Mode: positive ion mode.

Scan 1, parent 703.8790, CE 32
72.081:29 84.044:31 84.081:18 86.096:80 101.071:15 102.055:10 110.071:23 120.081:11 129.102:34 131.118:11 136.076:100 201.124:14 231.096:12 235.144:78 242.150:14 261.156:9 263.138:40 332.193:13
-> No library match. No formula scored well. Small ions: 136.076 C8H10NO+, 131.118 C6H15N2O+, 129.102 C6H13N2O+, 120.081 C8H10N+, 110.071 C5H8N3+, 102.055 C4H8NO2+, 101.071 C4H9N2O+, 86.096 C5H12N+, 84.081 C5H10N+, 84.044 C4H6NO+, 72.081 C4H10N+. The spectrum may be mixed. Retention 7.9 min.

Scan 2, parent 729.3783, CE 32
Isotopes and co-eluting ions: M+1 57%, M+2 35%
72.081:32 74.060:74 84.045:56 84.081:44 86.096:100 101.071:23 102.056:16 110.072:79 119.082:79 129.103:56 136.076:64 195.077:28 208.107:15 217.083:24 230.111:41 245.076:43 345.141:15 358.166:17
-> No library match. No formula scored well. Small ions: 136.076 C8H10NO+, 129.103 C6H13N2O+, 119.082 C4H11N2O2+, 110.072 C5H8N3+, 102.056 C4H8NO2+, 101.071 C4H9N2O+, 86.096 C5H12N+, 84.081 C5H10N+, 84.045 C4H6NO+, 74.060 C3H8NO+, 72.081 C4H10N+. Retention 7.8 min.

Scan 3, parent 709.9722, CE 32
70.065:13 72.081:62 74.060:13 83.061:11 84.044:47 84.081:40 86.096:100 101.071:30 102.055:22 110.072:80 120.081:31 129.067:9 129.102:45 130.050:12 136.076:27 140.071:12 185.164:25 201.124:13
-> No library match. No formula scored well. Small ions: 140.071 C7H10NO2+, 136.076 C8H10NO+, 130.050 C5H8NO3+, 129.102 C6H13N2O+, 120.081 C8H10N+, 110.072 C5H8N3+, 102.055 C4H8NO2+, 101.071 C4H9N2O+, 86.096 C5H12N+, 84.081 C5H10N+, 84.044 C4H6NO+, 83.061 C4H7N2+, 74.060 C3H8NO+, 72.081 C4H10N+, 70.065 C4H8N+. The spectrum may be mixed. Retention 7.8 min.

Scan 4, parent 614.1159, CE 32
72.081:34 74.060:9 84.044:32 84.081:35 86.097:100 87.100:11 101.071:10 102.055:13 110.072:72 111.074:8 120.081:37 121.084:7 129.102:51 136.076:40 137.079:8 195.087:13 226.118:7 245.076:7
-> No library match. No formula scored well. Small ions: 136.076 C8H10NO+, 129.102 C6H13N2O+, 120.081 C8H10N+, 110.072 C5H8N3+, 102.055 C4H8NO2+, 101.071 C4H9N2O+, 86.097 C5H12N+, 84.081 C5H10N+, 84.044 C4H6NO+, 74.060 C3H8NO+, 72.081 C4H10N+. The spectrum may be mixed. Retention 7.8 min.

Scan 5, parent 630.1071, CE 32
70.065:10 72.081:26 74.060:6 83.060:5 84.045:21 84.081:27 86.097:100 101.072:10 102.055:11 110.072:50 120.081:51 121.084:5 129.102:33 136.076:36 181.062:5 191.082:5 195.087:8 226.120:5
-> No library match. No formula scored well. Small ions: 136.076 C8H10NO+, 129.102 C6H13N2O+, 120.081 C8H10N+, 110.072 C5H8N3+, 102.055 C4H8NO2+, 101.072 C4H9N2O+, 86.097 C5H12N+, 84.081 C5H10N+, 84.045 C4H6NO+, 83.060 C4H7N2+, 74.060 C3H8NO+, 72.081 C4H10N+, 70.065 C4H8N+. The spectrum may be mixed. Retention 7.7 min.

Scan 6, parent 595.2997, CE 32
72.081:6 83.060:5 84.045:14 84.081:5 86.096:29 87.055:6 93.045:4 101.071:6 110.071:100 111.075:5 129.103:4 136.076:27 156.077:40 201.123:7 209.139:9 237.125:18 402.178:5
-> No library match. No formula scored well. Small ions: 156.077 C6H10N3O2+, 136.076 C8H10NO+, 110.071 C5H8N3+, 101.071 C4H9N2O+, 87.055 C3H7N2O+, 86.096 C5H12N+, 84.081 C5H10N+, 84.045 C4H6NO+, 72.081 C4H10N+. The spectrum may be mixed. Retention 7.8 min.

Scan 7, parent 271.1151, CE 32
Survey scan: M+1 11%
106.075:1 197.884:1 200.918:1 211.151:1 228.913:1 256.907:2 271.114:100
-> Tentative composition C11H20NaO6+. Another ion of the same compound would help confirm this. Retention 7.5 min.

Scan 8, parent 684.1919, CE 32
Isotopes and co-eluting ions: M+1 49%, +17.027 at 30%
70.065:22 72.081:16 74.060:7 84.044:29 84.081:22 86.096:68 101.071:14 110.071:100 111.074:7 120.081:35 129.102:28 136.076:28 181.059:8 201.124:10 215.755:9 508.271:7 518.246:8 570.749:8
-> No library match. No formula scored well. Small ions: 136.076 C8H10NO+, 129.102 C6H13N2O+, 120.081 C8H10N+, 110.071 C5H8N3+, 101.071 C4H9N2O+, 86.096 C5H12N+, 84.081 C5H10N+, 84.044 C4H6NO+, 74.060 C3H8NO+, 72.081 C4H10N+, 70.065 C4H8N+. Retention 7.8 min.

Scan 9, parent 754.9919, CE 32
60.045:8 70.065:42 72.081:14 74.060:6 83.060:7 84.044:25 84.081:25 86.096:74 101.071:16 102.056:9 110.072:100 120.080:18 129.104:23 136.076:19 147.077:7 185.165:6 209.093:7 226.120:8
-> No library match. No formula scored well. Small ions: 136.076 C8H10NO+, 120.080 C8H10N+, 110.072 C5H8N3+, 102.056 C4H8NO2+, 101.071 C4H9N2O+, 86.096 C5H12N+, 84.081 C5H10N+, 84.044 C4H6NO+, 83.060 C4H7N2+, 74.060 C3H8NO+, 72.081 C4H10N+, 70.065 C4H8N+, 60.045 C2H6NO+. The spectrum may be mixed. Retention 7.8 min.

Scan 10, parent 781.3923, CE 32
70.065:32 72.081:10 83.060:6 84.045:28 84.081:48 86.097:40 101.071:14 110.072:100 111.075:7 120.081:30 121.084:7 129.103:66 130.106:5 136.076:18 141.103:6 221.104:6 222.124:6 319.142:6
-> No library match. No formula scored well. Small ions: 136.076 C8H10NO+, 129.103 C6H13N2O+, 120.081 C8H10N+, 110.072 C5H8N3+, 101.071 C4H9N2O+, 86.097 C5H12N+, 84.081 C5H10N+, 84.045 C4H6NO+, 83.060 C4H7N2+, 72.081 C4H10N+, 70.065 C4H8N+. Retention 7.6 min.

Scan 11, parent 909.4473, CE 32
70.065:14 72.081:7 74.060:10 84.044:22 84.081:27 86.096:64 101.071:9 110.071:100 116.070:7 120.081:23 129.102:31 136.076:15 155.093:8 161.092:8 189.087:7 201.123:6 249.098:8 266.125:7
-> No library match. No formula scored well. Small ions: 155.093 C6H11N4O+, 136.076 C8H10NO+, 120.081 C8H10N+, 110.071 C5H8N3+, 101.071 C4H9N2O+, 86.096 C5H12N+, 84.081 C5H10N+, 84.044 C4H6NO+, 74.060 C3H8NO+, 72.081 C4H10N+, 70.065 C4H8N+. Retention 7.8 min.

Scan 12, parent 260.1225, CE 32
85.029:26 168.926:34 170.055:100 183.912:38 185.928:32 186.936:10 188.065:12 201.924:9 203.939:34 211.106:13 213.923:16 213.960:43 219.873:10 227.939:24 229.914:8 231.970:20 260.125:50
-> Tentative composition C13H21ClNO2+. What was isolated is the M+2 isotope of that ion. The spectrum may be mixed. Retention 7.4 min.

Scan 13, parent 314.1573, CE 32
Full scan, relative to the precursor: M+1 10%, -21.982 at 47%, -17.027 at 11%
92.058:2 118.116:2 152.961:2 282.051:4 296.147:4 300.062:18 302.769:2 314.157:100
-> Tentative composition C18H21N2O3+. What was isolated is the M+1 isotope of that ion. Retention 7.4 min.

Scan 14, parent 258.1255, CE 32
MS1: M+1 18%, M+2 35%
104.107:9[C5H14NO+] 143.160:6 168.057:100[C9H11ClN+ (loss of C4H10O2)] 183.911:7 186.069:14[C9H13ClNO+ (loss of C4H8O)] 218.871:11 229.926:7 240.118:7 243.933:18 258.125:63[precursor]
-> C13H21ClNO2+; most likely C13H20ClNO2 as [M+H]+. No structure assigned. A better scan would help confirm this. Retention 7.4 min.
Possible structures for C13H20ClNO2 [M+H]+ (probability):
CC(NC(C)(C)CO)C(O)c1ccc(Cl)cc1, p=0.12
CC(NC(C)(C)CO)C(O)c1cccc(Cl)c1, p=0.10
not listed, p=0.78

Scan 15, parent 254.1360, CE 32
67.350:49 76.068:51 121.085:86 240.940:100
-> Tentative composition C11H21NNaO4+. Another ion of the same compound would help confirm this. Much of the strong signal is not assigned to this ion. Retention 7.4 min.

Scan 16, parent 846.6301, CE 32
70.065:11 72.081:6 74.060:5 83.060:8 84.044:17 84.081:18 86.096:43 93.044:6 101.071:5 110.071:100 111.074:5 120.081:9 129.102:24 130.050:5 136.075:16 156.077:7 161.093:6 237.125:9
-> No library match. No formula scored well. Small ions: 156.077 C6H10N3O2+, 136.075 C8H10NO+, 130.050 C5H8NO3+, 129.102 C6H13N2O+, 120.081 C8H10N+, 110.071 C5H8N3+, 101.071 C4H9N2O+, 93.044 C5H5N2+, 86.096 C5H12N+, 84.081 C5H10N+, 84.044 C4H6NO+, 83.060 C4H7N2+, 72.081 C4H10N+, 70.065 C4H8N+. The spectrum may be mixed. Retention 7.6 min.

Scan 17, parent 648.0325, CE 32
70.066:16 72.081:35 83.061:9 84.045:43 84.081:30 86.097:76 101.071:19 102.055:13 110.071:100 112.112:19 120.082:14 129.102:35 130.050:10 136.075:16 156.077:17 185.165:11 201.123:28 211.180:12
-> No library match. Candidate ion formulas, none certain: C14H24N3O22P2+ 0.79. If right, neutral C14H23N3O22P2, [M+H]+. If C14H24N3O22P2+: fragments: 201.123 C9H17N2O3+, 185.165 C10H21N2O+, 156.077 C6H10N3O2+, 136.075 C8H10NO+, 130.050 C5H8NO3+, 129.102 C6H13N2O+, 120.082 C8H10N+, 112.112 C7H14N+, 110.071 C5H8N3+, 102.055 C4H8NO2+, 101.071 C4H9N2O+, 86.097 C5H12N+, 84.081 C5H10N+, 84.045 C4H6NO+, 83.061 C4H7N2+, 72.081 C4H10N+, 70.066 C4H8N+. The spectrum may be mixed. Retention 7.5 min.

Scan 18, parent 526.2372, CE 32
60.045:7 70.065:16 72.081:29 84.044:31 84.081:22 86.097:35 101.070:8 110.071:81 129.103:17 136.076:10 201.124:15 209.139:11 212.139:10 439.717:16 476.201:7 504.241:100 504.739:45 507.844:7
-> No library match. No formula scored well. Small ions: 136.076 C8H10NO+, 129.103 C6H13N2O+, 110.071 C5H8N3+, 86.097 C5H12N+, 84.081 C5H10N+, 84.044 C4H6NO+, 72.081 C4H10N+, 70.065 C4H8N+, 60.045 C2H6NO+. Retention 7.8 min.

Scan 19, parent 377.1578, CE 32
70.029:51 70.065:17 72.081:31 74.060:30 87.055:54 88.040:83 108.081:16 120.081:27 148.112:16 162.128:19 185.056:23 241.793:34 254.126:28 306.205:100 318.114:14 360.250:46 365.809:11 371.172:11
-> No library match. No formula scored well. Small ions: 162.128 C11H16N+, 148.112 C10H14N+, 120.081 C8H10N+, 108.081 C7H10N+, 88.040 C3H6NO2+, 87.055 C3H7N2O+, 74.060 C3H8NO+, 72.081 C4H10N+, 70.065 C4H8N+, 70.029 C3H4NO+. The spectrum may be mixed. Retention 7.5 min.

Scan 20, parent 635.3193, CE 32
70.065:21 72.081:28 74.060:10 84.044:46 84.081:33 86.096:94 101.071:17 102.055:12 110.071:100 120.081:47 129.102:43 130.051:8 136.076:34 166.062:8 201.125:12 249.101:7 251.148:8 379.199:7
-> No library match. No formula scored well. Small ions: 136.076 C8H10NO+, 130.051 C5H8NO3+, 129.102 C6H13N2O+, 120.081 C8H10N+, 110.071 C5H8N3+, 102.055 C4H8NO2+, 101.071 C4H9N2O+, 86.096 C5H12N+, 84.081 C5H10N+, 84.044 C4H6NO+, 74.060 C3H8NO+, 72.081 C4H10N+, 70.065 C4H8N+. The spectrum may be mixed. Retention 7.7 min.

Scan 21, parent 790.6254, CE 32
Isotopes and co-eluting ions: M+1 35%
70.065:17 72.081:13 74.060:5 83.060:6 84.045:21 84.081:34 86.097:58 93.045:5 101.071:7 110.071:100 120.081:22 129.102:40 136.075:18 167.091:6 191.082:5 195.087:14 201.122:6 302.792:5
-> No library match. No formula scored well. Small ions: 129.102 C6H13N2O+, 120.081 C8H10N+, 110.071 C5H8N3+, 101.071 C4H9N2O+, 93.045 C5H5N2+, 86.097 C5H12N+, 84.081 C5H10N+, 84.045 C4H6NO+, 83.060 C4H7N2+, 74.060 C3H8NO+, 72.081 C4H10N+, 70.065 C4H8N+. Retention 7.8 min.

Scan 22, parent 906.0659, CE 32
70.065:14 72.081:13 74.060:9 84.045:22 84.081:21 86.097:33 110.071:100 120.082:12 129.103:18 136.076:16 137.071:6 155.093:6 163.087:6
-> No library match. No formula scored well. Small ions: 155.093 C6H11N4O+, 137.071 C7H9N2O+, 110.071 C5H8N3+, 86.097 C5H12N+, 84.081 C5H10N+, 84.045 C4H6NO+, 74.060 C3H8NO+, 72.081 C4H10N+, 70.065 C4H8N+. Retention 7.9 min.

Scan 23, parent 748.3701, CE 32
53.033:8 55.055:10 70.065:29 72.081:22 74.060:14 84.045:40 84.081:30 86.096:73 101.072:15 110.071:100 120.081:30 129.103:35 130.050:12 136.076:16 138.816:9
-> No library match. No formula scored well. Small ions: 136.076 C8H10NO+, 130.050 C5H8NO3+, 129.103 C6H13N2O+, 120.081 C8H10N+, 110.071 C5H8N3+, 101.072 C4H9N2O+, 86.096 C5H12N+, 84.081 C5H10N+, 84.045 C4H6NO+, 74.060 C3H8NO+, 72.081 C4H10N+, 70.065 C4H8N+. Retention 7.8 min.

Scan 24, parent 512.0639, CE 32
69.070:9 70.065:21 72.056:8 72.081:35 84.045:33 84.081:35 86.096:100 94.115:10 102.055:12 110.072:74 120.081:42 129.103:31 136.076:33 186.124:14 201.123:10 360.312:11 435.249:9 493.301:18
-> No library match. No formula scored well. Small ions: 136.076 C8H10NO+, 129.103 C6H13N2O+, 120.081 C8H10N+, 110.072 C5H8N3+, 102.055 C4H8NO2+, 86.096 C5H12N+, 84.081 C5H10N+, 84.045 C4H6NO+, 72.081 C4H10N+, 70.065 C4H8N+, 69.070 C5H9+. Retention 7.8 min.

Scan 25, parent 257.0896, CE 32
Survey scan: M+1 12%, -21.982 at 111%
84.960:5 138.053:100[C5H9NNaO2+] 164.032:9[C6H7NNaO3+ (loss of C6H7N)] 224.918:5 242.929:23 257.090:65[precursor]
-> Tentative composition C12H14N2NaO3+. Retention 7.5 min.

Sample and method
Acquired on: Thermo Q Exactive HF-X Orbitrap
Run type: pooled QC
Run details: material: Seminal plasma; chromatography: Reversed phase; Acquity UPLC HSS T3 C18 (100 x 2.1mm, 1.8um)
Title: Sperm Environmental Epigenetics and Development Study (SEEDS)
